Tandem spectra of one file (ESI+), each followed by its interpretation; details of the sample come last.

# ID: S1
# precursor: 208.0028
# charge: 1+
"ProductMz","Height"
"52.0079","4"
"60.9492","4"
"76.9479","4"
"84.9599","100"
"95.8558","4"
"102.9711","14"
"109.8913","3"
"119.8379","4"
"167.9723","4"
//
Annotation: Reads as inorganic or metal-containing ion. Eluted at 30 s.

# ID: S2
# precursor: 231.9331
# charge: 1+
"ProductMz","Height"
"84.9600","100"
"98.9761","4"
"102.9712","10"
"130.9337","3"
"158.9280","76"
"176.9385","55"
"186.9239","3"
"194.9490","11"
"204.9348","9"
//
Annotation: Reads as inorganic or metal-containing ion. Eluted at 30 s.

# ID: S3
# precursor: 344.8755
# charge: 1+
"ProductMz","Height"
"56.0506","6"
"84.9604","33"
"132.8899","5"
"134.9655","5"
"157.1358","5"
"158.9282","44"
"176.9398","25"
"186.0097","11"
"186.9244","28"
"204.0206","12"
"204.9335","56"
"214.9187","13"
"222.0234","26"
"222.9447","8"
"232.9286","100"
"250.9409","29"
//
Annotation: Reads as inorganic or metal-containing ion. Eluted at 32 s.

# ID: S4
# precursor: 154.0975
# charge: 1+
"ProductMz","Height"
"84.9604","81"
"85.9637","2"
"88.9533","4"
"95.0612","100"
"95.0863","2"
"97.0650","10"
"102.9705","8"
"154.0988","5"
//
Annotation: C7H12N3O+; most likely C7H11N3O as [M+H]+. No structure assigned. Eluted at 32 s.
Peak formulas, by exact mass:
- 154.0988 C7H12N3O+ precursor
- 95.0612 C5H7N2+ (loss of C2H5NO)
Ranked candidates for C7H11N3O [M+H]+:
- N-Acetylhistamine, CC(=O)NCCc1c[nH]cn1 0.08
- 1-[4-(2-aminoethyl)imidazol-1-yl]ethanone, CC(=O)n1cnc(CCN)c1 0.05
- NCCN(C=O)c1cc[nH]c1 (in silico) 0.04
- other 0.83

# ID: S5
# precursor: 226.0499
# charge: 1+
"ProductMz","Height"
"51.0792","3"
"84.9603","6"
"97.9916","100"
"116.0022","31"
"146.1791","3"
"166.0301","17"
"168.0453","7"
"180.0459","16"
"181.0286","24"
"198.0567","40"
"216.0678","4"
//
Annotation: Neutral losses: CO to 198.0567, CH3NO to 181.0286, CH2O2 to 180.0459, C2H4O2 to 166.0301. Formula: undetermined. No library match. Eluted at 32 s.

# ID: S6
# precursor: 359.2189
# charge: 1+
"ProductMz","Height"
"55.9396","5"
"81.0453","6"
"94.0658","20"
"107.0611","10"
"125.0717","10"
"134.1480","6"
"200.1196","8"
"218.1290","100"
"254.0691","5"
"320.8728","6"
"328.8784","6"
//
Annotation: By mass alone: 125.0717 C6H9N2O+, 107.0611 C6H7N2+, 94.0658 C6H8N+, 81.0453 C4H5N2+. Tentative formulas, best first: C18H27N6O2+ (score 0.27, explains 69%). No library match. Eluted at 38 s.

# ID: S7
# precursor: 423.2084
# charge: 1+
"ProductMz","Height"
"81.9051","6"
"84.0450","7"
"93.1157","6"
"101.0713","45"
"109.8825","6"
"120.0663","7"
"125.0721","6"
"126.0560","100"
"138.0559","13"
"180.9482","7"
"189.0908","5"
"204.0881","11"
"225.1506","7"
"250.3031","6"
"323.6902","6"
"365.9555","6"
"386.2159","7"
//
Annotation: By mass alone: 138.0559 C7H8NO2+, 120.0663 C4H10NO3+, 101.0713 C4H9N2O+, 84.0450 C4H6NO+. Formula: undetermined. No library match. Eluted at 39 s.

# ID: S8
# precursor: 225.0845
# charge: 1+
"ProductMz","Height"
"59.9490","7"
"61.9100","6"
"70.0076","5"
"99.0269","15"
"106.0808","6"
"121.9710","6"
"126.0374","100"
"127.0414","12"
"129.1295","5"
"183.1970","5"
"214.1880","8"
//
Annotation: Ion formula C8H14N2NaO4+; adduct and structure open. Another ion of the same compound would help confirm this. Some main peaks are unassigned, so the spectrum may be mixed. Eluted at 41 s.

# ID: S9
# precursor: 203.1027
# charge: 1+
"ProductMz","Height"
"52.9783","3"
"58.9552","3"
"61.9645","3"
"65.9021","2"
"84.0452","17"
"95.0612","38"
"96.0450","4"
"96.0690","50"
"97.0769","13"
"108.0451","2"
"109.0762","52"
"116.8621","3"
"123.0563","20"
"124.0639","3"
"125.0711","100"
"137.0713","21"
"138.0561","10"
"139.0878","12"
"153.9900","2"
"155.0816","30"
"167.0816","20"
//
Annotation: C8H15N2O4+; most likely C8H14N2O4 as [M+H]+. No structure assigned. Eluted at 41 s.
Peak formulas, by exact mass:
- 167.0816 C8H11N2O2+ (loss of 2 H2O)
- 155.0816 C7H11N2O2+ (loss of CH4O2)
- 139.0878 C7H11N2O+ (loss of CH2O2 + H2O)
- 138.0561 C7H8NO2+ (loss of CH7NO2)
- 137.0713 C7H9N2O+ (loss of CH6O3)
- 125.0711 C6H9N2O+ (loss of C2H6O3)
- 123.0563 C6H7N2O+ (loss of C2H8O3)
- 109.0762 C6H9N2+ (loss of C2H6O4)
- 97.0769 C5H9N2+
- 95.0612 C5H7N2+
- 84.0452 C4H6NO+
Ranked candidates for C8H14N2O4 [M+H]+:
- Cc1ncc(C(O)C(O)C(O)CO)[nH]1 (in silico) 0.13
- Cn1cnc(C(O)C(O)C(O)CO)c1 (in silico) 0.04
- other 0.83

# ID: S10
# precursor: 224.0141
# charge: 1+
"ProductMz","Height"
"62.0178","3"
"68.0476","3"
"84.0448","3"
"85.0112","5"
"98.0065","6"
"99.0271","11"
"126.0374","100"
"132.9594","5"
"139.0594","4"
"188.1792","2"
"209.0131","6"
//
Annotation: [M+H]+ of C6H10NO4PS, probably 4-methyl-5-hydroxyethylthiazole phosphate, Cc1ncsc1CCOP(=O)(O)O. Eluted at 44 s.
Peak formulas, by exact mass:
- 126.0374 C6H8NS+ (loss of H3PO4)
- 99.0271 C5H7S+
- 98.0065 C4H4NS+
- 85.0112 C4H5S+
Ranked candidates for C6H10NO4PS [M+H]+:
- 4-methyl-5-hydroxyethylthiazole phosphate, Cc1ncsc1CCOP(=O)(O)O 0.78
- other 0.22

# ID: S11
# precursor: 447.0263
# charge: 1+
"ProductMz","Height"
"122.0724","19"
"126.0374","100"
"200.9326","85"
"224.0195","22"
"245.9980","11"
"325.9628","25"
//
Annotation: Tentatively Thiamine pyrophosphate, Cc1ncc(C[n+]2csc(CCOP(=O)([O-])OP(=O)(O)O)c2C)c(N)n1 (C12H18N4O7P2S, [M+Na]+). Eluted at 45 s.
Peak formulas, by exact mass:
- 126.0374 C6H8NS+
- 122.0724 C6H8N3+
Ranked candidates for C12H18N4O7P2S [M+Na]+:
- Thiamine pyrophosphate, Cc1ncc(C[n+]2csc(CCOP(=O)([O-])OP(=O)(O)O)c2C)c(N)n1 0.70
- other 0.30

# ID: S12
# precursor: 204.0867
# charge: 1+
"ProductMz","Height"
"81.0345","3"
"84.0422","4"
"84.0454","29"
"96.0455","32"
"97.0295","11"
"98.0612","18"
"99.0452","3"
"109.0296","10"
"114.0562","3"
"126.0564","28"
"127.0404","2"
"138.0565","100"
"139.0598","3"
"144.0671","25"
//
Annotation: Ion formula C8H14NO5+; adduct and structure open. This scan alone may not settle the call. Eluted at 49 s.
Peak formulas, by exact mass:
- 126.0564 C6H8NO2+ (loss of C2H6O3)
- 109.0296 C6H5O2+ (loss of C2H9NO3)
- 98.0612 C5H8NO+
- 97.0295 C5H5O2+
- 96.0455 C5H6NO+
- 84.0454 C4H6NO+

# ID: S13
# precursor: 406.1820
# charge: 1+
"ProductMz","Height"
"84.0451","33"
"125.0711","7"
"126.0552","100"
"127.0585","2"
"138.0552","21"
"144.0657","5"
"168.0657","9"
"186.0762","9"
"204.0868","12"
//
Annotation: C16H28N3O9+; most likely C16H27N3O9 as [M+H]+. No structure assigned. Eluted at 51 s.
Peak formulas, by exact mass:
- 204.0868 C8H14NO5+
- 186.0762 C8H12NO4+
- 168.0657 C8H10NO3+
- 144.0657 C6H10NO3+
- 138.0552 C7H8NO2+
- 126.0552 C6H8NO2+
- 125.0711 C6H9N2O+
- 84.0451 C4H6NO+

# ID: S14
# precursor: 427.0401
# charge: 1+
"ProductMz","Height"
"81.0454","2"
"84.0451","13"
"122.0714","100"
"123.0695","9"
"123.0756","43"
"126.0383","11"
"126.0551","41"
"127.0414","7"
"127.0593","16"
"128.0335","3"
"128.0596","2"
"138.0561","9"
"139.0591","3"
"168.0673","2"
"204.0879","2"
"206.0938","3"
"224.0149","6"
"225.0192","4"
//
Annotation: By mass alone: 126.0551 C6H8NO2+, 122.0714 C6H8N3+, 84.0451 C4H6NO+. Formula: undetermined. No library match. Eluted at 51 s.

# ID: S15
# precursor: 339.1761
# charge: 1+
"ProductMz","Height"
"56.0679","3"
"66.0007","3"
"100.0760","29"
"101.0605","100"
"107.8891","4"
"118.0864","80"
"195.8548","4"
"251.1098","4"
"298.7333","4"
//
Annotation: Tentative formulas, best first: C13H27N2O8+ (score 0.78, explains 68%). Under C13H27N2O8+: fragments: 118.0864 C5H12NO2+, 101.0605 C5H9O2+, 100.0760 C5H10NO+. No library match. Eluted at 52 s.

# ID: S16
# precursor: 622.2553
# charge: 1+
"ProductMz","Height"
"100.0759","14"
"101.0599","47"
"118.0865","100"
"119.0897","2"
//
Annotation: Tentative composition C23H44NO18+. Eluted at 52 s.
Peak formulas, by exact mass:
- 118.0865 C5H12NO2+
- 101.0599 C5H9O2+
- 100.0759 C5H10NO+
Ranked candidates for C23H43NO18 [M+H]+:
- CNC(COC1OC(CO)C(O)C(O)C1O)(COC1OC(CO)C(O)C(O)C1O)COC1OC(CO)C(O)C(O)C1O 0.40
- other 0.60

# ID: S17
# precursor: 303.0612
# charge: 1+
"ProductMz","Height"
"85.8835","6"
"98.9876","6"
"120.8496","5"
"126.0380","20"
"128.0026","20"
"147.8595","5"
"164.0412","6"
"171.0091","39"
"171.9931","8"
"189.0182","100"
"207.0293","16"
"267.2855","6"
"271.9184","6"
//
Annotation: Tentative composition C14H11N2O6+. Eluted at 67 s.
Peak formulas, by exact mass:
- 207.0293 C10H7O5+ (loss of C4H4N2O)

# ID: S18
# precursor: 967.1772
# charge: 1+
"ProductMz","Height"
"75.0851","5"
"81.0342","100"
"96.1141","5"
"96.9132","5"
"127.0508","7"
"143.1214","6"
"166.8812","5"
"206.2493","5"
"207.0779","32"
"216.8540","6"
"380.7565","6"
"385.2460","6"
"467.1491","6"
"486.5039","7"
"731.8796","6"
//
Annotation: By mass alone: 127.0508 C5H7N2O2+, 81.0342 C5H5O+. Formula: undetermined. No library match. Eluted at 194 s.

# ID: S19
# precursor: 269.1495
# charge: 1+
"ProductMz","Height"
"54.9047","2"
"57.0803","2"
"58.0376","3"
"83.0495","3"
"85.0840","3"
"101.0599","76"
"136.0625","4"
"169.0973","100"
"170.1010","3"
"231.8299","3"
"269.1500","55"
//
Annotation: Tentative composition C13H21N2O4+. Eluted at 265 s.
Peak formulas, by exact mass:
- 269.1500 C13H21N2O4+ precursor
- 169.0973 C8H13N2O2+
- 101.0599 C5H9O2+
Ranked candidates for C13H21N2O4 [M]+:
- O=C(O)CCCCn1cc[n+](CCCCC(=O)O)c1 (in silico) 0.14
- other 0.86

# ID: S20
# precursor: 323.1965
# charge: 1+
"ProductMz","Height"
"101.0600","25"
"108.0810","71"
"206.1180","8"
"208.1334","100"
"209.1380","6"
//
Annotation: Tentative composition C17H27N2O4+. Eluted at 286 s.
Peak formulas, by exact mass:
- 208.1334 C12H18NO2+
- 206.1180 C12H16NO2+
- 108.0810 C7H10N+
- 101.0600 C5H9O2+

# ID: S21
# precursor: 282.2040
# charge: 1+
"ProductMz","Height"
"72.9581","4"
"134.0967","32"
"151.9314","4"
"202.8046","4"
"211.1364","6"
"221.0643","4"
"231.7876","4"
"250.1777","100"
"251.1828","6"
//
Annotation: Neutral losses: CH4O to 250.1777. Formula: undetermined. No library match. Eluted at 560 s.

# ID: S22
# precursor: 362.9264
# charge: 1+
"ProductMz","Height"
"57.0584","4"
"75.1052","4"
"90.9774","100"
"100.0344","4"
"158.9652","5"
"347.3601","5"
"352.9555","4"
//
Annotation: Reads as inorganic or metal-containing ion. Eluted at 609 s.

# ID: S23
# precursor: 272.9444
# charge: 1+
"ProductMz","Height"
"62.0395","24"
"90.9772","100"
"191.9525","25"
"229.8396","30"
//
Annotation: Reads as inorganic or metal-containing ion. Eluted at 631 s.

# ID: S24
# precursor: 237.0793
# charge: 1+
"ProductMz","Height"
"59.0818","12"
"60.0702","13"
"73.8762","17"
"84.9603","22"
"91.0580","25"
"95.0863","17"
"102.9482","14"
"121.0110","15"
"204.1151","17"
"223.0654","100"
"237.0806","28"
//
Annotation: Reads as siloxane background ion. This scan alone may not settle the call. Eluted at 728 s.

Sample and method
Instrument: Thermo Fusion
Run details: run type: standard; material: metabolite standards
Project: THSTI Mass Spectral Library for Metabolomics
